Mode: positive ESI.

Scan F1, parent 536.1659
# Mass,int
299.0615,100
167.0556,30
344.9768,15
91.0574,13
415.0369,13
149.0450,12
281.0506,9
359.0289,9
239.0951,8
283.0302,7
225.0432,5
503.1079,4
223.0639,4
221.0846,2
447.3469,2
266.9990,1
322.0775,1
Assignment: Likely siloxane background ion. RT = 725 s

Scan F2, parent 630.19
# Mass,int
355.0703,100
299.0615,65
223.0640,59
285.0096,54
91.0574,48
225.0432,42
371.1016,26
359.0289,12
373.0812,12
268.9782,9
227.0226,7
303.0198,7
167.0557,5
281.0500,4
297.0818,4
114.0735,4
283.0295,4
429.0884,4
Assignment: Likely siloxane background ion. RT = 726 s

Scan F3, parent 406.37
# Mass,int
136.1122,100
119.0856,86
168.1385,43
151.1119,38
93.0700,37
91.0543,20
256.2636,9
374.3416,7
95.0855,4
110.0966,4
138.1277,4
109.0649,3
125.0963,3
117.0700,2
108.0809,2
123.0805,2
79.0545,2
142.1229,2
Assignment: Small ions: 168.1385 C10H18NO+, 151.1119 C10H15O+, 136.1122 C9H14N+, 119.0856 C9H11+, 93.0700 C7H9+, 91.0543 C7H7+. Possible markers: 91.0543 (benzyl or tropylium). No formula scored well. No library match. RT = 726 s

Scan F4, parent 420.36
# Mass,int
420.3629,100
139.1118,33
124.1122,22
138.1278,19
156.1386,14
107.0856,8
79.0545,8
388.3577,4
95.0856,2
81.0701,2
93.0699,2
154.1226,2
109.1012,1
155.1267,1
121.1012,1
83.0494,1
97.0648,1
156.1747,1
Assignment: Small ions: 156.1386 C9H18NO+, 139.1118 C9H15O+, 138.1278 C9H16N+, 124.1122 C8H14N+, 107.0856 C8H11+, 95.0856 C7H11+, 93.0699 C7H9+, 81.0701 C6H9+, 79.0545 C6H7+. No formula scored well. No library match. RT = 727 s

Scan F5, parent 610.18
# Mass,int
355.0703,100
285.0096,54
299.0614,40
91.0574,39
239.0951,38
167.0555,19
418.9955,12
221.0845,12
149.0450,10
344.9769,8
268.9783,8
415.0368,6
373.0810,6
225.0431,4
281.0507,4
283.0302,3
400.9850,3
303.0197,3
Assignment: Likely siloxane background ion. RT = 728 s

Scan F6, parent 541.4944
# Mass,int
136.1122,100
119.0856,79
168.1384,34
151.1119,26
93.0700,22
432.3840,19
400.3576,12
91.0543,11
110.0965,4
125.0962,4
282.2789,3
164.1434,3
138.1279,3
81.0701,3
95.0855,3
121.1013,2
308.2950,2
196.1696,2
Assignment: Small ions: 168.1384 C10H18NO+, 151.1119 C10H15O+, 136.1122 C9H14N+, 119.0856 C9H11+, 93.0700 C7H9+, 91.0543 C7H7+. No formula scored well. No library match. RT = 729 s

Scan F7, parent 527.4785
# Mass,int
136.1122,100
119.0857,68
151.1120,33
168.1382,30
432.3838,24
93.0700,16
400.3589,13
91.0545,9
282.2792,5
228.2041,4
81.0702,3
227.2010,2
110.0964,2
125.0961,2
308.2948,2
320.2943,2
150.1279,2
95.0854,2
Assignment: Small ions: 151.1120 C10H15O+, 136.1122 C9H14N+, 119.0857 C9H11+, 93.0700 C7H9+, 91.0545 C7H7+. No formula scored well. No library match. RT = 731 s

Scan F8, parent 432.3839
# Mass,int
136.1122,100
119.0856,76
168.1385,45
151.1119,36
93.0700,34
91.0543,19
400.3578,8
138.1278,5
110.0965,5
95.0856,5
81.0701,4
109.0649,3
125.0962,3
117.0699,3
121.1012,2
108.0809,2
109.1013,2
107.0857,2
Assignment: Small ions: 168.1385 C10H18NO+, 151.1119 C10H15O+, 136.1122 C9H14N+, 119.0856 C9H11+, 93.0700 C7H9+, 91.0543 C7H7+. Possible markers: 91.0543 (benzyl or tropylium). No formula scored well. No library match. RT = 733 s

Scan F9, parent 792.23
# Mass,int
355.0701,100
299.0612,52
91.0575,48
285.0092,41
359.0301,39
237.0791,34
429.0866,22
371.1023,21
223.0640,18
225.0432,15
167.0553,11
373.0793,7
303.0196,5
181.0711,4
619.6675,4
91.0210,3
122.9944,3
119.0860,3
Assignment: Likely siloxane background ion. RT = 733 s

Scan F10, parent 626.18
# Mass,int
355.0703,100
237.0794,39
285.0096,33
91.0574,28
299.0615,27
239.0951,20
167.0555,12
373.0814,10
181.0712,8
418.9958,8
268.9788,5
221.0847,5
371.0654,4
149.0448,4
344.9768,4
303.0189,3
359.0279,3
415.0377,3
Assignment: Likely siloxane background ion. RT = 738 s

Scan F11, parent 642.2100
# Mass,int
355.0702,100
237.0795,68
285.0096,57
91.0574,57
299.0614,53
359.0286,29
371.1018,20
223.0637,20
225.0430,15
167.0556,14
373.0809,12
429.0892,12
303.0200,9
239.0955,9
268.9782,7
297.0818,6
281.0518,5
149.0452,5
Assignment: Likely siloxane background ion. RT = 743 s

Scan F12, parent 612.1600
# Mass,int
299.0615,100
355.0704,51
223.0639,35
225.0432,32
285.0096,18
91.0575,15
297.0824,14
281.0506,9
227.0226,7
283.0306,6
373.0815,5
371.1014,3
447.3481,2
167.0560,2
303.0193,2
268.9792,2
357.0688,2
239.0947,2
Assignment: Likely siloxane background ion. RT = 744 s

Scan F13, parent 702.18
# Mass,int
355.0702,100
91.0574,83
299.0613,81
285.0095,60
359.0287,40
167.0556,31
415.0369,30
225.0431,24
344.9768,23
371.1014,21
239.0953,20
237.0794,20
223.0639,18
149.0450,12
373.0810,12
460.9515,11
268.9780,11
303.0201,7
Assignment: Likely siloxane background ion. RT = 745 s

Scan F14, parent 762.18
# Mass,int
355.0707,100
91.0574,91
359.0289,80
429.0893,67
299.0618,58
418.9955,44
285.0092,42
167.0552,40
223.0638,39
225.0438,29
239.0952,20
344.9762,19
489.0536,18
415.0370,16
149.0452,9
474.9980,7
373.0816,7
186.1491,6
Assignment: Likely siloxane background ion. RT = 746 s

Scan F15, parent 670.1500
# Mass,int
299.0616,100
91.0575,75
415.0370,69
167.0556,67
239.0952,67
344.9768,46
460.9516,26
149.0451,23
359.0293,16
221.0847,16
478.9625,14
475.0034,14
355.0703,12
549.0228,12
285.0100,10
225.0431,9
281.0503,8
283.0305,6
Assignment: Likely siloxane background ion. RT = 748 s

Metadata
Source given for the study: environmental samples
Acquired on: Q Exactive
Material: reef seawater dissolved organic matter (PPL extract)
Setting: coral reef, Moorea
Extract: solid-phase extraction (PPL)
Study: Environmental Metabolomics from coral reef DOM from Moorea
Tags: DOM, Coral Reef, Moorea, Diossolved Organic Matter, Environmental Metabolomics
